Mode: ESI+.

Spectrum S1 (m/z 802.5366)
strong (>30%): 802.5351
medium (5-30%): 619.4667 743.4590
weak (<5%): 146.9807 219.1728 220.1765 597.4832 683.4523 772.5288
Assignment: Likely the lipid PC 36:5 (C44H78NO8P, [M+Na]+). Retention 5.9 min.
Assigned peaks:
802.5351 = precursor
772.5288 = C43H76NNaO7P+ loss of CH2O
743.4590 = C41H69NaO8P+ loss of C3H9N
146.9807 = C2H5NaO4P+

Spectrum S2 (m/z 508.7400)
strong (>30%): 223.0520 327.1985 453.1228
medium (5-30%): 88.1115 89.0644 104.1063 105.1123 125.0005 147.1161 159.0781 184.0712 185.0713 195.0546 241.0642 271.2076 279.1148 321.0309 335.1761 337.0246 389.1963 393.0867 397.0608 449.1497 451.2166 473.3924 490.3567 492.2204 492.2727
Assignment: Fragments with one fitting formula: 105.1123 C3H13N4+, 104.1063 C5H14NO+, 88.1115 C5H14N+. No formula scored well. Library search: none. Retention 2.0 min.

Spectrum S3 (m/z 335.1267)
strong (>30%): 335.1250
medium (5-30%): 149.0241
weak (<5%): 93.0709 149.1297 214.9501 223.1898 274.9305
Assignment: Best ion formula, uncertain: C19H20NaO4+. This ion alone may not settle the call. Retention 3.0 min.

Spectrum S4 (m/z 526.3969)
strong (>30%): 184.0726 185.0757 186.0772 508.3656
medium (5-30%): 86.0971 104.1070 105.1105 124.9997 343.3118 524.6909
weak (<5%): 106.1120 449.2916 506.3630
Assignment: Fragments with one fitting formula: 104.1070 C5H14NO+, 86.0971 C5H12N+. No formula scored well. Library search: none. Retention 2.5 min.

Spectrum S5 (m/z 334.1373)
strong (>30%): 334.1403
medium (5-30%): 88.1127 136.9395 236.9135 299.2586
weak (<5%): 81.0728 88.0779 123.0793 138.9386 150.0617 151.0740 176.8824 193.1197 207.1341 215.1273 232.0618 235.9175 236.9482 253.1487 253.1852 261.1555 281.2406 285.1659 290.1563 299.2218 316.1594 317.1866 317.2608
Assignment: Neutral losses: C2H8NO4P to 193.1197. Fragments with one fitting formula: 88.1127 C5H14N+. No formula scored well. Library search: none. Retention 0.5 min.

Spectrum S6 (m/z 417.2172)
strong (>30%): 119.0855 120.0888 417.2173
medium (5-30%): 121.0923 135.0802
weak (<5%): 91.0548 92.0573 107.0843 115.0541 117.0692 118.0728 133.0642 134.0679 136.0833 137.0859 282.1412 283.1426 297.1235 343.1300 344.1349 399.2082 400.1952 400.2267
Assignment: Ranked ion formulas (unconfirmed): C26H29N2O3+ 0.69. The first would be C26H28N2O3 as [M+H]+. Assuming C26H29N2O3+: main product ions: 135.0802 C9H11O+, 119.0855 C9H11+. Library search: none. Retention 0.8 min.

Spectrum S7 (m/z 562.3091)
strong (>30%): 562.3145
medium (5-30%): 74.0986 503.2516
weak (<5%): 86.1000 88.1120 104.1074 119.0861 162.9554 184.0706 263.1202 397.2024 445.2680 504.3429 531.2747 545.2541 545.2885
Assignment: Fragments with one fitting formula: 119.0861 C9H11+, 104.1074 C5H14NO+, 88.1120 C5H14N+. No formula scored well. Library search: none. Retention 2.1 min.

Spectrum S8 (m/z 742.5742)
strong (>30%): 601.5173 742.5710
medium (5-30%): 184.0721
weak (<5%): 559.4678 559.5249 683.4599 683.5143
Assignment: C42H81NO7P+; most likely C42H80NO7P as [M+H]+. No structure assigned. Retention 6.6 min.
Assigned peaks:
742.5710 = precursor
601.5173 = C39H69O4+
184.0721 = C5H15NO4P+

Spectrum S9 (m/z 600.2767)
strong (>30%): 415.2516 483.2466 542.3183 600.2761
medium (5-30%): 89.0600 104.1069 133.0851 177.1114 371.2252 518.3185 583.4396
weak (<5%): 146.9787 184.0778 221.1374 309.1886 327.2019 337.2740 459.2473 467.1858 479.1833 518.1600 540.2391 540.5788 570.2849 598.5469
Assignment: Fragments with one fitting formula: 104.1069 C5H14NO+, 89.0600 C4H9O2+. No formula scored well. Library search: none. Retention 1.4 min.

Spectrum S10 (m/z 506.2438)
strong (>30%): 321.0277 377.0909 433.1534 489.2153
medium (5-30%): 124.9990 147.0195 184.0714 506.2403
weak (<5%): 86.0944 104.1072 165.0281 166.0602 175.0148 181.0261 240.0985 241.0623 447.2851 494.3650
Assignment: C23H42NO7P2+; most likely C23H38O7P2 as [M+NH4]+. No structure assigned. Retention 2.3 min.
Assigned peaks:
506.2403 = precursor
489.2153 = C23H39O7P2+ loss of NH3
433.1534 = C19H31O7P2+ loss of C4H11N
377.0909 = C15H23O7P2+
321.0277 = C11H15O7P2+
147.0195 = C5H8O3P+
124.9990 = C2H6O4P+
Ranked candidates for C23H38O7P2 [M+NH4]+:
CC(C)(C)c1cc(C(C)(C)C)c(OP2OCC3(CO2)COP(=O)(O)OC3)c(C(C)(C)C)c1 (in silico) (0.18)
other (0.82)

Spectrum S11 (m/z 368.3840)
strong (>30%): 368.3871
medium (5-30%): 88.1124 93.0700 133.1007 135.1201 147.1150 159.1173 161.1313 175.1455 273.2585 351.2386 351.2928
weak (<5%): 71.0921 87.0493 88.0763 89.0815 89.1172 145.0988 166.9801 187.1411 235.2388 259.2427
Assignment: Fragments with one fitting formula: 159.1173 C12H15+, 133.1007 C10H13+, 93.0700 C7H9+, 88.1124 C5H14N+, 88.0763 C4H10NO+. No formula scored well. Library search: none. Retention 6.2 min.

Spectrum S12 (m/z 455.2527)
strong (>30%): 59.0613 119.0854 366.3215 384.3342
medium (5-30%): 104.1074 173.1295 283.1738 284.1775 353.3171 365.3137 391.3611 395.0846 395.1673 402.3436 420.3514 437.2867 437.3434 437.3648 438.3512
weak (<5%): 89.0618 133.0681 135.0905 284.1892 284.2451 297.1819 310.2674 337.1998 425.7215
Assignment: Fragments with one fitting formula: 119.0854 C9H11+, 104.1074 C5H14NO+, 59.0613 C2H7N2+. No formula scored well. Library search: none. Retention 1.3 min.

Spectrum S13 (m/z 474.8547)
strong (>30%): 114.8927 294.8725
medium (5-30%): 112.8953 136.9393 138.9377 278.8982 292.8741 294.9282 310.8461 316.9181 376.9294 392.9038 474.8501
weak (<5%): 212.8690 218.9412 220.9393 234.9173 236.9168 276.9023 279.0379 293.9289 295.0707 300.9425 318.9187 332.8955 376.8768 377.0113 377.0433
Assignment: Likely inorganic or metal-containing ion. Retention 0.4 min.

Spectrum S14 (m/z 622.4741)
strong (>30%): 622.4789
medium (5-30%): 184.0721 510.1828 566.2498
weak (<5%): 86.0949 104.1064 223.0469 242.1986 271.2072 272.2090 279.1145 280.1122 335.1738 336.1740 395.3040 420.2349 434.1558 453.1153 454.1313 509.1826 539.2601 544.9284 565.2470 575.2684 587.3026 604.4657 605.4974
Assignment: Neutral losses: H2O to 604.4657. Fragments with one fitting formula: 104.1064 C5H14NO+. No formula scored well. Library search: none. Retention 5.8 min.

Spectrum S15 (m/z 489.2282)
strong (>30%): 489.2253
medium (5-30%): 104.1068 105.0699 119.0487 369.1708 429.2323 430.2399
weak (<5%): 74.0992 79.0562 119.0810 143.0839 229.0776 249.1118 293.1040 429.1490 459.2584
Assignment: Fragments with one fitting formula: 105.0699 C8H9+, 104.1068 C5H14NO+. No formula scored well. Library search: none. Retention 1.5 min.

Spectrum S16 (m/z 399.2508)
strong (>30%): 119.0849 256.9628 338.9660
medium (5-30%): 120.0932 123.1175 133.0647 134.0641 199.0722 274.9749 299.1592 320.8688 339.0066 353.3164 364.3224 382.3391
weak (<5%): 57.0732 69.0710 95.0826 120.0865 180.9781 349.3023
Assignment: Best ion formula, uncertain: C18H40O7P+. Retention 3.0 min.

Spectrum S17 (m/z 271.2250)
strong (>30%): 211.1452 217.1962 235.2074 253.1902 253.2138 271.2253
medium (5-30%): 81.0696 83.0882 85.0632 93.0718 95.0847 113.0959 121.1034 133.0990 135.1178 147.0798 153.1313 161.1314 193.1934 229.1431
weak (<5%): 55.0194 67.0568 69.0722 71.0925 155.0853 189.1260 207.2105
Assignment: Best ion formula, uncertain: C16H31O3+. Retention 2.2 min.
Assigned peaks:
271.2253 = precursor
253.2138 = C16H29O2+ loss of H2O
217.1962 = C16H25+ loss of 3 H2O
193.1934 = C14H25+ loss of C2H6O3
135.1178 = C10H15+
113.0959 = C7H13O+
95.0847 = C7H11+
81.0696 = C6H9+
Ranked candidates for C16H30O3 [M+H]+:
10-keto palmitic acid, CCCCCCC(=O)CCCCCCCCC(=O)O (0.21)
8-Oxohexadecanoic acid, CCCCCCCCC(=O)CCCCCCC(=O)O (0.04)
other (0.75)

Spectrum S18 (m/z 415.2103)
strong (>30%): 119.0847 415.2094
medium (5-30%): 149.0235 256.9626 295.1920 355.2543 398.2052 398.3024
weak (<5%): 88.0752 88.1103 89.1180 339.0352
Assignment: Best ion formula, uncertain: C24H31O6+. Retention 3.0 min.
Assigned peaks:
415.2094 = precursor
295.1920 = C17H27O4+
149.0235 = C8H5O3+
119.0847 = C9H11+
Ranked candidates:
Schizandrin, COc1cc2c(c(OC)c1OC)-c1c(cc(OC)c(OC)c1OC)CC(C)(O)C(C)C2 as [M+H-H2O]+ (0.46)
Dimethyldibenzylidene sorbitol, Cc1ccc(C2OC3COC(c4ccc(C)c(C)c4)OC3C(C(O)CO)O2)cc1C as [M+H]+ (0.03)
other (0.51)

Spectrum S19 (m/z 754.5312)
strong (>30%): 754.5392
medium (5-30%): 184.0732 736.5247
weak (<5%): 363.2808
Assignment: Best ion formula, uncertain: C42H77NO8P+. Retention 4.2 min.
Assigned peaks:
754.5392 = precursor
736.5247 = C42H75NO7P+ loss of H2O
184.0732 = C5H15NO4P+

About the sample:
Sample origin: Ovis aries
Material: plasma
Dose: none
Treatment: untreated control
Project: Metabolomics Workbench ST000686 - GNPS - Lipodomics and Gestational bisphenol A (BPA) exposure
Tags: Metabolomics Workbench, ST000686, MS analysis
